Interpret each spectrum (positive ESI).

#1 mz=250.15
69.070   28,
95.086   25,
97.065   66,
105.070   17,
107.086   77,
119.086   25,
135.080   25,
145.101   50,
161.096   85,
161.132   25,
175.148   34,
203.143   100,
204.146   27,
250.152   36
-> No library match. No confident formula. tR 2.7 min.

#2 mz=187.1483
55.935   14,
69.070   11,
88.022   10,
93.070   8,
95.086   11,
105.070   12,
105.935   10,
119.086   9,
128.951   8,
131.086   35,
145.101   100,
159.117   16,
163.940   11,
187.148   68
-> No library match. No confident formula. Small ions: 159.117 C12H15+, 145.101 C11H13+, 131.086 C10H11+, 119.086 C9H11+, 105.070 C8H9+, 95.086 C7H11+, 93.070 C7H9+, 69.070 C5H9+. tR 2.7 min.

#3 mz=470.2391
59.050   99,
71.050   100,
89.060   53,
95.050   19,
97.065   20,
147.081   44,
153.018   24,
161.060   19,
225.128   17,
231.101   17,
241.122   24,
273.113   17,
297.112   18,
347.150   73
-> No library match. No confident formula. Small ions: 97.065 C6H9O+. tR 2.8 min.

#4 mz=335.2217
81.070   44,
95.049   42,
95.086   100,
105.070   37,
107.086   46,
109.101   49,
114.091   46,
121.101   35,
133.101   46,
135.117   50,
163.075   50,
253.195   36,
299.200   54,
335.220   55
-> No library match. No confident formula. Small ions: 135.117 C10H15+, 114.091 C6H12NO+, 109.101 C8H13+, 107.086 C8H11+, 105.070 C8H9+, 95.086 C7H11+, 95.049 C6H7O+, 81.070 C6H9+. tR 2.8 min.

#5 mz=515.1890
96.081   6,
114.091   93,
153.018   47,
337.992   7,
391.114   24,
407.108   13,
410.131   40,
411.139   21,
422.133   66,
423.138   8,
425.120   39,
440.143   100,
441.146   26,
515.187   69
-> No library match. No confident formula. Small ions: 114.091 C6H12NO+, 96.081 C6H10N+. tR 2.8 min.

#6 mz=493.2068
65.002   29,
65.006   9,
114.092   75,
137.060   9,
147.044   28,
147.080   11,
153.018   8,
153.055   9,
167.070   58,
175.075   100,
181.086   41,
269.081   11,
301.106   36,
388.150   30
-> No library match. No confident formula. Small ions: 153.055 C8H9O3+, 114.092 C6H12NO+. tR 2.8 min.

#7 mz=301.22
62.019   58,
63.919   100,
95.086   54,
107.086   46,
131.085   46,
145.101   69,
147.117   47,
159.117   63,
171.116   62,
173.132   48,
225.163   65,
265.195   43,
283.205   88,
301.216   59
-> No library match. No confident formula. Small ions: 95.086 C7H11+. tR 2.8 min.

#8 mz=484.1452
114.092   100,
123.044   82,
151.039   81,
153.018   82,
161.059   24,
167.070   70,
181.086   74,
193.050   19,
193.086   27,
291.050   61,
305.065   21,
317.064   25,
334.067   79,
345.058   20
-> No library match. No confident formula. Small ions: 123.044 C7H7O2+, 114.092 C6H12NO+. tR 2.9 min.

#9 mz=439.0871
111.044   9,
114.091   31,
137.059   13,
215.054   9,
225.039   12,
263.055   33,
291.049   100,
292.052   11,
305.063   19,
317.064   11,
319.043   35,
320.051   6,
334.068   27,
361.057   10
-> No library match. No confident formula. Small ions: 114.091 C6H12NO+, 111.044 C6H7O2+. tR 2.9 min.

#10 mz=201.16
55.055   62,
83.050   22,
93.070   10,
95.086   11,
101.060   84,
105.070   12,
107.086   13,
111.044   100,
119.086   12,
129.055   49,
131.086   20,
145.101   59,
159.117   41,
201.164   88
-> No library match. No confident formula. Small ions: 107.086 C8H11+, 101.060 C5H9O2+, 95.086 C7H11+, 93.070 C7H9+, 83.050 C5H7O+. tR 2.9 min.

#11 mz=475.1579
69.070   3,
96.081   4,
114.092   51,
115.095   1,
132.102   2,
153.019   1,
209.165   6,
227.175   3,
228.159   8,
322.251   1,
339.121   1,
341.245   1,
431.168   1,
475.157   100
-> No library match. No confident formula. Small ions: 114.092 C6H12NO+, 96.081 C6H10N+, 69.070 C5H9+. tR 2.9 min.

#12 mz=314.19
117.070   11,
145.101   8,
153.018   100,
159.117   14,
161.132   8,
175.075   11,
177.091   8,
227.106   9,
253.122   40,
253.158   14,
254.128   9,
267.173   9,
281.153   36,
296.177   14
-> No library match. No confident formula. Small ions: 161.132 C12H17+, 117.070 C9H9+. tR 3.0 min.

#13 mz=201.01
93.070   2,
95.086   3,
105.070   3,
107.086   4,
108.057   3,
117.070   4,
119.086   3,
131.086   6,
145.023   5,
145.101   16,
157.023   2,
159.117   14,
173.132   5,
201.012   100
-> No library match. No confident formula. tR 3.1 min.

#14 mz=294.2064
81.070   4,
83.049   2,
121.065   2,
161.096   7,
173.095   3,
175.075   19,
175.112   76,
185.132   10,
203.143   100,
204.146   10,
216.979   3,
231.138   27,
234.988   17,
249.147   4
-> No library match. No confident formula. Small ions: 161.096 C11H13O+. tR 3.1 min.

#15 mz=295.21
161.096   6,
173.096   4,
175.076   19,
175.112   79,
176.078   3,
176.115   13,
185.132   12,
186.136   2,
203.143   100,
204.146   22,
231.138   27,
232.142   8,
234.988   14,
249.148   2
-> The ion is C17H28NO3+. The selected precursor is its M+1 isotope peak. Confidence 0.94. tR 3.2 min.

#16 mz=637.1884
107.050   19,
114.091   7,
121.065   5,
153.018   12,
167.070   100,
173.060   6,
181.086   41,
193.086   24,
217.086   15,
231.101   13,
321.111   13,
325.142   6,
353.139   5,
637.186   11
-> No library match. No confident formula. Small ions: 121.065 C8H9O+, 114.091 C6H12NO+, 107.050 C7H7O+. tR 3.2 min.

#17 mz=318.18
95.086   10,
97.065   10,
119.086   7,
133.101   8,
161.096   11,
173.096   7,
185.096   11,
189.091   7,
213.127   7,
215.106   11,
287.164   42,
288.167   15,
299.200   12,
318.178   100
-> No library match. No confident formula. Small ions: 161.096 C11H13O+, 119.086 C9H11+, 97.065 C6H9O+, 95.086 C7H11+. tR 3.2 min.

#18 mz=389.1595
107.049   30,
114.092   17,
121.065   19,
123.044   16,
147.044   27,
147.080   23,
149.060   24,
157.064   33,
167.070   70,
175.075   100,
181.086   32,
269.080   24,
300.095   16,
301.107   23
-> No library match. No confident formula. Small ions: 123.044 C7H7O2+, 121.065 C8H9O+, 114.092 C6H12NO+, 107.049 C7H7O+. tR 3.2 min.

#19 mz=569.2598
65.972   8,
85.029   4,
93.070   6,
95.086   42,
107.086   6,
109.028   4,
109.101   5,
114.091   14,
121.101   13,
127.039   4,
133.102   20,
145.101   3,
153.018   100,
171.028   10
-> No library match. No confident formula. Small ions: 114.091 C6H12NO+, 107.086 C8H11+, 95.086 C7H11+, 93.070 C7H9+. tR 3.2 min.

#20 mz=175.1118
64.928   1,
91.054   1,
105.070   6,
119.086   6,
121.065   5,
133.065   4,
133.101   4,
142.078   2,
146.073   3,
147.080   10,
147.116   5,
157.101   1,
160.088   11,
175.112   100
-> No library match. No confident formula. Small ions: 147.080 C10H11O+, 121.065 C8H9O+, 119.086 C9H11+, 105.070 C8H9+, 91.054 C7H7+. tR 3.3 min.

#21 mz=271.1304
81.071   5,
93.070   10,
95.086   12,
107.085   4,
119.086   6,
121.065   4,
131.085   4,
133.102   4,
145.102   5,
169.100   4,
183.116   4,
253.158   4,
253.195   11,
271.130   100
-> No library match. No confident formula. Small ions: 145.102 C11H13+, 131.085 C10H11+, 121.065 C8H9O+, 119.086 C9H11+, 107.085 C8H11+, 95.086 C7H11+, 93.070 C7H9+, 81.071 C6H9+. tR 3.3 min.

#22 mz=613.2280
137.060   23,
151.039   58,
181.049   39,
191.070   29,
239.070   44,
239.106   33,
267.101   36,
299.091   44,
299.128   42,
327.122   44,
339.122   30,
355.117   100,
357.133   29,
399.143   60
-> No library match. No confident formula. Small ions: 151.039 C8H7O3+. tR 3.3 min.

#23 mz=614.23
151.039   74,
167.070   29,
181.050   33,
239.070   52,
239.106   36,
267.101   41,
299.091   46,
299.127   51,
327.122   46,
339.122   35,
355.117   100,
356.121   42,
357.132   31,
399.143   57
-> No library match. No confident formula. tR 3.3 min.

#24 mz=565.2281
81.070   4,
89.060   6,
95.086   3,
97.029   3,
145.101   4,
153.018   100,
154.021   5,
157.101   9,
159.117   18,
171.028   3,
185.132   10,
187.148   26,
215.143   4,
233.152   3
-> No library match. No confident formula. Small ions: 159.117 C12H15+, 157.101 C12H13+, 89.060 C4H9O2+. tR 3.4 min.

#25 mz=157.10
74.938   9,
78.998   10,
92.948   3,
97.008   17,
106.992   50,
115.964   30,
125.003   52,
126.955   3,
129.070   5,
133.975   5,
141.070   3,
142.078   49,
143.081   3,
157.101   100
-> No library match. No confident formula. Small ions: 141.070 C11H9+, 129.070 C10H9+. tR 3.4 min.

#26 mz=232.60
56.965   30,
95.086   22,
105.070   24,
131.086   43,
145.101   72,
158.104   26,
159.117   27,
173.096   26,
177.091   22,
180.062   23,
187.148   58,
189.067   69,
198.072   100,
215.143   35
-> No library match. No confident formula. tR 3.4 min.

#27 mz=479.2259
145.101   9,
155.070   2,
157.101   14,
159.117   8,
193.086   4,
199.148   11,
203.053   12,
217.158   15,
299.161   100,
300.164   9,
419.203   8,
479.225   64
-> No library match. No confident formula. Small ions: 159.117 C12H15+, 145.101 C11H13+. tR 3.5 min.

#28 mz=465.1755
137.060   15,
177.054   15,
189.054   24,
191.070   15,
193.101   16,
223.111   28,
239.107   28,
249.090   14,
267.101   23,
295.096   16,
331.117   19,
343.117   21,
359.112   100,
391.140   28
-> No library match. No confident formula. tR 3.6 min.

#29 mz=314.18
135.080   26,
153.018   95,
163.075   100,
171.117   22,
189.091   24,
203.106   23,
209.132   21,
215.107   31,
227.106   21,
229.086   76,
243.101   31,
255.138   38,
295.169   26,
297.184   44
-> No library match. No confident formula. Small ions: 135.080 C9H11O+. tR 3.6 min.

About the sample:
Organism or sample type: Euphorbiaceae
MS platform: Q-Exactive Plus
Preparation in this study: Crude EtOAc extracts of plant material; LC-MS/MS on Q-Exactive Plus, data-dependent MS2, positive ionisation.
Material: plant crude extract
Setting: New Caledonia
Extract: ethyl acetate
Method: Q-Exactive Plus, ddMS2, positive mode
Data set: New Caledonian Euphorbiaceae part2
Accession: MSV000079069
